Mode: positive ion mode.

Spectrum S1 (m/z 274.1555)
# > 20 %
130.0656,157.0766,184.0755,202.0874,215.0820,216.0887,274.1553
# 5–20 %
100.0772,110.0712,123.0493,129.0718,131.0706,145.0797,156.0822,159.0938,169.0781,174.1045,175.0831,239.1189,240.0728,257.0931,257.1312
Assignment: Candidate ion formulas, none certain: C15H20N3O2+, score 0.86. If right, neutral C15H19N3O2, [M+H]+. Under C15H20N3O2+: peaks explained: 257.1312 C15H17N2O2+, 239.1189 C15H15N2O+, 215.0820 C12H11N2O2+, 202.0874 C12H12NO2+, 184.0755 C12H10NO+, 157.0766 C10H9N2+, 156.0822 C11H10N+, 130.0656 C9H8N+, 129.0718 C10H9+, 110.0712 C5H8N3+, 100.0772 C5H10NO+. Precursor loses C3H9N to 215.0820. It comes off at 190 s.

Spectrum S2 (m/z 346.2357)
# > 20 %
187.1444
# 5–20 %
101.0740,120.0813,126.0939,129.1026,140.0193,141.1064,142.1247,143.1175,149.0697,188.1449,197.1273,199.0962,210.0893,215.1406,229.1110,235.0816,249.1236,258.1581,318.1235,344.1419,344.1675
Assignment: Ion formula probably C21H32NO3+. This scan alone may not settle the call. Much of the strong signal is not assigned to this ion. It comes off at 197 s.

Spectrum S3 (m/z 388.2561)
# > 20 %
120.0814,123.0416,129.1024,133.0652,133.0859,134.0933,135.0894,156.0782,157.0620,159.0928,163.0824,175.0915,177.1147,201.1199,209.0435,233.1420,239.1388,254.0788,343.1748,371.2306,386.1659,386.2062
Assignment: The ion is C16H38NO9+. This scan alone may not settle the call. It comes off at 188 s.

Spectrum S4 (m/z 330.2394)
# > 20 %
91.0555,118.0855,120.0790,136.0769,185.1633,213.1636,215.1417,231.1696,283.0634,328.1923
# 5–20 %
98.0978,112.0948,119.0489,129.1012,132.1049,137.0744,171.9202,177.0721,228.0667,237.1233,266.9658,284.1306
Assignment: Ion formula probably C16H32N3O4+. This scan alone may not settle the call. Confidence 0.68. It comes off at 181 s.
Peak formulas, by exact mass: 91.0555 C7H7+; 98.0978 C6H12N+; 118.0855 C5H12NO2+; 119.0489 C8H7O+; 120.0790 C8H10N+; 129.1012 C6H13N2O+; 136.0769 C8H10NO+ loss of C8H22N2O3; 177.0721 C14H9+ loss of C2H23N3O4; 185.1633 C10H21N2O+ loss of C6H11NO3; 231.1696 C11H23N2O3+ loss of C5H9NO
Ranked candidates for C16H31N3O4 [M+H]+: 14% Val-Val-Ile, CCC(C)C(NC(=O)C(NC(=O)C(N)C(C)C)C(C)C)C(=O)O; 86% something else

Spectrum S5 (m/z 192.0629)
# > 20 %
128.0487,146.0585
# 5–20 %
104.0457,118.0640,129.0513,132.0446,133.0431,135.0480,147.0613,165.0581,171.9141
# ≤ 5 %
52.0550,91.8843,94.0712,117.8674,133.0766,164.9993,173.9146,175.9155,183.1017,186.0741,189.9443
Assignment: [M+H]+ of C10H9NO3; best candidate, uncertain: (2-oxo-2,3-dihydro-1H-indol-3-yl)acetic acid, O=C(O)CC1C(O)=Nc2ccccc21. This scan alone may not settle the call. Confidence 0.59. It comes off at 175 s.
Peak formulas, by exact mass: 118.0640 C8H8N+ loss of C2H2O3; 128.0487 C9H6N+ loss of CH2O2 + H2O; 132.0446 C8H6NO+ loss of C2H4O2; 146.0585 C9H8NO+ loss of CH2O2
Ranked candidates for C10H9NO3 [M+H]+: 59% (2-oxo-2,3-dihydro-1H-indol-3-yl)acetic acid, O=C(O)CC1C(O)=Nc2ccccc21; 8% 3-(2-hydroxyacetyl)-1,3-dihydroindol-2-one, O=C(CO)C1C(=O)Nc2ccccc21; 33% something else

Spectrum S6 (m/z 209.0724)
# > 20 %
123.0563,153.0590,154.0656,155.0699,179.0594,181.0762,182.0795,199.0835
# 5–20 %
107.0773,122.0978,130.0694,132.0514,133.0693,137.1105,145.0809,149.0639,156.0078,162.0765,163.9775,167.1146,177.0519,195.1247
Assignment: The ion is C13H9N2O+. This scan alone may not settle the call. Much of the strong signal is not assigned to this ion. It comes off at 195 s.

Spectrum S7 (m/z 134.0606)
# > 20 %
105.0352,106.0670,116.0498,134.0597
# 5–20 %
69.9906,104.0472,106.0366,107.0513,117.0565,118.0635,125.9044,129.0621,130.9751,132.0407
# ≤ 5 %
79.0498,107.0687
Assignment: Ion C8H8NO+, likely [M+H]+ of C8H7NO; structure open. This scan alone may not settle the call. Confidence 0.93. It comes off at 180 s.
Peak formulas, by exact mass: 105.0352 C7H5O+ loss of CH3N; 106.0670 C7H8N+ loss of CO; 116.0498 C8H6N+ loss of H2O; 134.0597 precursor
Ranked candidates for C8H7NO [M+H]+: 16% 2-Oxindole, O=C1Cc2ccccc2N1; 4% 3-hydroxyindole, Oc1c[nH]c2ccccc12; 80% something else

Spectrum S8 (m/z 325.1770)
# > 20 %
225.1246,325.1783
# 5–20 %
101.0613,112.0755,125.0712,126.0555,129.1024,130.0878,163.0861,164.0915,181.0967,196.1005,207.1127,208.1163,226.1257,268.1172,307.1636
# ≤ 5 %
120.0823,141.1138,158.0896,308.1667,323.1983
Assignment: Ion C16H25N2O5+, likely [M+H]+ of C16H24N2O5; structure open. This scan alone may not settle the call. Confidence 0.71. It comes off at 185 s.
Peak formulas, by exact mass: 101.0613 C5H9O2+; 112.0755 C6H10NO+; 120.0823 C8H10N+; 125.0712 C6H9N2O+; 126.0555 C6H8NO2+ loss of C10H17NO3; 129.1024 C6H13N2O+ loss of C10H12O4; 130.0878 C6H12NO2+ loss of C10H13NO3; 163.0861 C9H11N2O+ loss of C7H14O4; 181.0967 C9H13N2O2+ loss of C7H12O3; 207.1127 C11H15N2O2+ loss of C5H10O3; 225.1246 C11H17N2O3+ loss of C5H8O2; 268.1172 C13H18NO5+ loss of C3H7N; 307.1636 C16H23N2O4+ loss of H2O; 325.1783 precursor

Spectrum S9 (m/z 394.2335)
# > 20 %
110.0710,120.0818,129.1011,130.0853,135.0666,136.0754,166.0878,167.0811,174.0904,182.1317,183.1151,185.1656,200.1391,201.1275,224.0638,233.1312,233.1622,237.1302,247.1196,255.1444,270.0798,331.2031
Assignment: Candidate ion formulas, none certain: C20H32N3O5+, score 0.09. It comes off at 181 s.

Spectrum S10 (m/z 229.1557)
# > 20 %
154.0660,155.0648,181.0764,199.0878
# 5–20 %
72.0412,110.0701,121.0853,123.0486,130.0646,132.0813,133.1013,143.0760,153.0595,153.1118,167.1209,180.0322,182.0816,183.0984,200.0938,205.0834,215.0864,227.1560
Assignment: Fragments with one fitting formula: 121.0853 C5H13O3+. It comes off at 208 s.

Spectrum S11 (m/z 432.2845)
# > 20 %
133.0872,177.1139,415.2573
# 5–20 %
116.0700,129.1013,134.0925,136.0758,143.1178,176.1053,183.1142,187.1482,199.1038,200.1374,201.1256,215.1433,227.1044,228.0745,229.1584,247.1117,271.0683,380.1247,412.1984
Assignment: [M+NH4]+ of C18H38O10; best candidate, uncertain: Nonaethylene glycol, OCCOCCOCCOCCOCCOCCOCCOCCOCCO. This scan alone may not settle the call. Confidence 0.67. It comes off at 204 s.
Peak formulas, by exact mass: 133.0872 C6H13O3+; 176.1053 C11H14NO+; 177.1139 C8H17O4+; 187.1482 C14H19+; 201.1256 C14H17O+; 215.1433 C15H19O+; 227.1044 C15H15O2+; 229.1584 C16H21O+; 415.2573 C18H39O10+ loss of NH3
Ranked candidates for C18H38O10 [M+NH4]+: 67% Nonaethylene glycol, OCCOCCOCCOCCOCCOCCOCCOCCOCCO; 33% something else

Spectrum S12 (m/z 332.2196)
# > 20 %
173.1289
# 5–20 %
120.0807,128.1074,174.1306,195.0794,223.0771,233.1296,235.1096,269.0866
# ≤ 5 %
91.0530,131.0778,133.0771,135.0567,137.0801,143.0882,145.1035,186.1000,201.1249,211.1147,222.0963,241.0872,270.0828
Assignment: Ion C15H30N3O5+, likely [M+H]+ of C15H29N3O5; structure open. This scan alone may not settle the call. Confidence 0.71. It comes off at 200 s.
Peak formulas, by exact mass: 91.0530 C7H7+; 120.0807 C8H10N+; 128.1074 C7H14NO+; 133.0771 C8H9N2+ loss of C7H21NO5; 173.1289 C8H17N2O2+ loss of C7H13NO3; 233.1296 C13H17N2O2+ loss of C2H13NO3
Ranked candidates for C15H29N3O5 [M+H]+: 11% Ser-Ile-Ile, CCC(C)C(NC(=O)C(NC(=O)C(N)CO)C(C)CC)C(=O)O; 8% Ser-Leu-Leu, CC(C)CC(NC(=O)C(CC(C)C)NC(=O)C(N)CO)C(=O)O; 6% Ser-Ile-Leu, CCC(C)C(NC(=O)C(N)CO)C(=O)NC(CC(C)C)C(=O)O; 5% Thr-Val-Leu, CC(C)CC(NC(=O)C(NC(=O)C(N)C(C)O)C(C)C)C(=O)O; 5% Thr-Val-Ile, CCC(C)C(NC(=O)C(NC(=O)C(N)C(C)O)C(C)C)C(=O)O; 65% something else

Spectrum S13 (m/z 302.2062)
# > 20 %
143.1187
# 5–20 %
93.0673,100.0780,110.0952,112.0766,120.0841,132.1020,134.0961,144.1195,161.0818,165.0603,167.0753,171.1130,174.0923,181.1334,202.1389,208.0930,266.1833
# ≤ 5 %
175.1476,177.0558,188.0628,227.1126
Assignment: Ion formula probably C14H28N3O4+. Confidence 0.67. It comes off at 205 s.
Peak formulas, by exact mass: 93.0673 C2H9N2O2+; 110.0952 C7H12N+ loss of C7H16N2O4; 112.0766 C6H10NO+ loss of C8H18N2O3; 132.1020 C6H14NO2+ loss of C8H14N2O2; 134.0961 C9H12N+ loss of C5H16N2O4; 143.1187 C7H15N2O+ loss of C7H13NO3; 161.0818 C7H13O4+ loss of C7H15N3; 171.1130 C8H15N2O2+ loss of C6H13NO2; 174.0923 C11H12NO+ loss of C3H16N2O3; 175.1476 C13H19+ loss of CH9N3O4; 181.1334 C10H17N2O+ loss of C4H11NO3; 266.1833 C14H24N3O2+ loss of 2 H2O
Ranked candidates for C14H27N3O4 [M+H]+: 15% Gly-Ile-Ile, CCC(C)C(NC(=O)C(NC(=O)CN)C(C)CC)C(=O)O; 10% Gly-Leu-Ile, CCC(C)C(NC(=O)C(CC(C)C)NC(=O)CN)C(=O)O; 8% Ala-Val-Ile, CCC(C)C(NC(=O)C(NC(=O)C(C)N)C(C)C)C(=O)O; 7% Gly-Ile-Leu, CCC(C)C(NC(=O)CN)C(=O)NC(CC(C)C)C(=O)O; 60% something else

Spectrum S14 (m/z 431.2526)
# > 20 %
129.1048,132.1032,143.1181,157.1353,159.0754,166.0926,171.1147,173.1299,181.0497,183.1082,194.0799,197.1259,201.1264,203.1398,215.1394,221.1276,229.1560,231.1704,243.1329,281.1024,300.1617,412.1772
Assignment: Ion formula probably C19H35N4O7+. This spectrum alone may not be enough to confirm it. Confidence 0.66. It comes off at 197 s.
Peak formulas, by exact mass: 132.1032 C6H14NO2+; 143.1181 C7H15N2O+; 157.1353 C8H17N2O+; 159.0754 C6H11N2O3+; 171.1147 C8H15N2O2+; 173.1299 C8H17N2O2+; 183.1082 C4H15N4O4+; 197.1259 C5H17N4O4+; 201.1264 C14H17O+; 203.1398 C9H19N2O3+; 215.1394 C10H19N2O3+; 221.1276 C12H17N2O2+; 229.1560 C11H21N2O3+; 231.1704 C11H23N2O3+; 243.1329 C11H19N2O4+ loss of C8H16N2O3; 300.1617 C18H22NO3+ loss of CH13N3O4

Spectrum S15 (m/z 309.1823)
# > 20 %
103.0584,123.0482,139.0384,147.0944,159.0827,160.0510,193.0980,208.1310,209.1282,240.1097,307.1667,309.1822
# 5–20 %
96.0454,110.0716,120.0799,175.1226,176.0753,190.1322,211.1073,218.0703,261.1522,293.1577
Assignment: Ion formula probably C16H25N2O4+. This spectrum alone may not be enough to confirm it. Confidence 0.52. It comes off at 186 s.
Peak formulas, by exact mass: 96.0454 C5H6NO+; 120.0799 C8H10N+ loss of C8H15NO4; 139.0384 C7H7O3+ loss of C9H18N2O; 175.1226 C11H15N2+ loss of C5H10O4; 193.0980 C10H13N2O2+ loss of C6H12O2; 208.1310 C12H18NO2+ loss of C4H7NO2; 209.1282 C11H17N2O2+ loss of C5H8O2; 211.1073 C10H15N2O3+ loss of C6H10O; 309.1822 precursor

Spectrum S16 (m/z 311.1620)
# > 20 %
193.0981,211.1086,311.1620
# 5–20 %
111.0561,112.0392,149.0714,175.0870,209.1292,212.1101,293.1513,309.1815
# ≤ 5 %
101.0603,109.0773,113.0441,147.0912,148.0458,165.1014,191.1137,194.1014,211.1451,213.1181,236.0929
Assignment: Candidate ion formulas, none certain: C15H23N2O5+, score 0.22. Precursor loses H2O to 293.1513. Fragments with one fitting formula: 111.0561 C5H7N2O+. It comes off at 180 s.

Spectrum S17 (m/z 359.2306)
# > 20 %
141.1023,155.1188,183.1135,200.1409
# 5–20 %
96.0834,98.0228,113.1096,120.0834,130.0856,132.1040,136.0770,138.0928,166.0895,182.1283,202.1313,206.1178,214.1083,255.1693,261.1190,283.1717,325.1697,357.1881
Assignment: [M+H]+ of C16H30N4O5; a weak lead is Asn-Ile-Leu, CCC(C)C(NC(=O)C(N)CC(N)=O)C(=O)NC(CC(C)C)C(=O)O or something close to it. This scan alone may not settle the call. Confidence 0.51. It comes off at 202 s.
Peak formulas, by exact mass: 98.0228 C4H4NO2+; 130.0856 C6H12NO2+; 136.0770 C8H10NO+; 138.0928 C8H12NO+; 141.1023 C7H13N2O+; 155.1188 C8H15N2O+; 182.1283 C9H16N3O+ loss of C7H15NO4; 183.1135 C9H15N2O2+ loss of C7H16N2O3; 214.1083 C10H16NO4+ loss of C6H15N3O; 261.1190 C9H17N4O5+ loss of C7H14

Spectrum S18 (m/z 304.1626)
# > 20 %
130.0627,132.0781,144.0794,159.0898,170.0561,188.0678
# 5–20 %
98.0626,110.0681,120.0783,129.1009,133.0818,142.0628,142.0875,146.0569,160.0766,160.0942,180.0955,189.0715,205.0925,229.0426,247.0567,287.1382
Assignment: [M+H]+ of C16H21N3O3; a weak lead is Val-trp, CC(C)C(N)C(=O)NC(Cc1c[nH]c2ccccc12)C(=O)O or something close to it. This scan alone may not settle the call. Confidence 0.67. It comes off at 174 s.
Peak formulas, by exact mass: 129.1009 C6H13N2O+ loss of C10H9NO2; 142.0875 C7H12NO2+ loss of C9H10N2O; 144.0794 C10H10N+ loss of C6H12N2O3; 146.0569 C4H8N3O3+ loss of C12H14; 160.0766 C10H10NO+ loss of C6H12N2O2; 170.0561 C6H8N3O3+ loss of C10H14; 287.1382 C16H19N2O3+ loss of NH3
Ranked candidates for C16H21N3O3 [M+H]+: 29% tryptophylvaline, CC(C)C(NC(=O)C(N)Cc1c[nH]c2ccccc12)C(=O)O; 7% Val-trp, CC(C)C(N)C(=O)NC(Cc1c[nH]c2ccccc12)C(=O)O; 64% something else

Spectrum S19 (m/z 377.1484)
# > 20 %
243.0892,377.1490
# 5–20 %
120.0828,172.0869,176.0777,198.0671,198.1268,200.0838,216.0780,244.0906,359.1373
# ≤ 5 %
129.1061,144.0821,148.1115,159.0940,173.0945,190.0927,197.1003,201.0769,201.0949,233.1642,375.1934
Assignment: [M+H]+ of C17H20N4O6, probably Riboflavin, Cc1cc2nc3c(=O)[nH]c(=O)nc-3n(CC(O)C(O)C(O)CO)c2cc1C. Confidence 0.89. It comes off at 193 s.
Peak formulas, by exact mass: 144.0821 C10H10N+; 148.1115 C10H14N+; 172.0869 C10H10N3+; 198.0671 C11H8N3O+ loss of C6H13NO5; 198.1268 C14H16N+ loss of C3H5N3O6; 216.0780 C11H10N3O2+ loss of C6H11NO4; 233.1642 C14H21N2O+ loss of C3N2O5; 359.1373 C17H19N4O5+ loss of H2O; 377.1490 precursor
Ranked candidates for C17H20N4O6 [M+H]+: 89% Riboflavin, Cc1cc2nc3c(=O)[nH]c(=O)nc-3n(CC(O)C(O)C(O)CO)c2cc1C; 11% something else

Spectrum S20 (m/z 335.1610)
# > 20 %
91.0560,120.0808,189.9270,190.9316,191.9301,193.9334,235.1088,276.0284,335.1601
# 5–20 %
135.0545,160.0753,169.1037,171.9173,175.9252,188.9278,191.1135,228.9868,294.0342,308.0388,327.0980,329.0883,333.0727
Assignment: Ion formula probably C17H23N2O5+. Another ion of the same compound would help confirm this. Much of the strong signal is not assigned to this ion. It comes off at 186 s.

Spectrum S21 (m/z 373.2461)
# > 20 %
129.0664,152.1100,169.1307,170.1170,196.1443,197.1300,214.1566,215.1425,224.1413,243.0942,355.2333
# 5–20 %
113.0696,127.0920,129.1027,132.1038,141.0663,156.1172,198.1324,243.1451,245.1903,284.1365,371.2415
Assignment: Ion C17H33N4O5+, likely [M+H]+ of C17H32N4O5; structure open. Confidence 0.82. It comes off at 199 s.
Peak formulas, by exact mass: 113.0696 C5H9N2O+; 129.0664 C5H9N2O2+; 129.1027 C6H13N2O+; 132.1038 C6H14NO2+; 141.0663 C6H9N2O2+; 170.1170 C9H16NO2+; 196.1443 C10H18N3O+ loss of C7H15NO4; 197.1300 C10H17N2O2+ loss of C7H16N2O3; 215.1425 C15H19O+ loss of C2H14N4O4; 243.1451 C10H19N4O3+ loss of C7H14O2; 355.2333 C17H31N4O4+ loss of H2O

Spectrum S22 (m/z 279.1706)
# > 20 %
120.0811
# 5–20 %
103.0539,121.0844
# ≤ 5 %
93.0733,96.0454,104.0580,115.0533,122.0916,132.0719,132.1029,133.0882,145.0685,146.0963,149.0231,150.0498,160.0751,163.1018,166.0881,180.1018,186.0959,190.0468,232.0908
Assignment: [M+H]+ of C15H22N2O3; a weak lead is 2-[[(2S)-2-amino-3-phenylpropanoyl]amino]hexanoic acid, CCCCC(NC(=O)C(N)Cc1ccccc1)C(=O)O or something close to it. Likely class: Carboxylic acids and derivatives. Confidence 0.52. It comes off at 180 s.
Peak formulas, by exact mass: 103.0539 C8H7+ loss of C7H16N2O3; 120.0811 C8H10N+ loss of C7H13NO3; 166.0881 C9H12NO2+ loss of C6H11NO

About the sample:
Organism or sample type: Homo sapiens
Mass spectrometer: maXis
Study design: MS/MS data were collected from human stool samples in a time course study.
Method: maXis instrument, MS/MS
Material: stool
Data set: Human Stool Study from Human Stool
Keywords: Human, Time Course, Stool
Accession: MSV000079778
